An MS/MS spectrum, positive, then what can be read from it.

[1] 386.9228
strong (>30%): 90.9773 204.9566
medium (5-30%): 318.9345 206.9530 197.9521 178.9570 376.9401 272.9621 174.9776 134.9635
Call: Likely inorganic or metal-containing ion. Observed at 1.1 min.

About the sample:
Organism: Nepenthes x ventrata
Acquired on: Bruker Daltonics maXis series
Study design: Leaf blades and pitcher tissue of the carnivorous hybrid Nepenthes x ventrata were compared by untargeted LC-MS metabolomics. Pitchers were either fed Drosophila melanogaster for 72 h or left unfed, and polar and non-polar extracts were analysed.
Sample: treatment: untreated (no prey); method: concentrated injection, positive mode; extract: polar (methanol buffer); time: 72 h; material: leaf blade
Title: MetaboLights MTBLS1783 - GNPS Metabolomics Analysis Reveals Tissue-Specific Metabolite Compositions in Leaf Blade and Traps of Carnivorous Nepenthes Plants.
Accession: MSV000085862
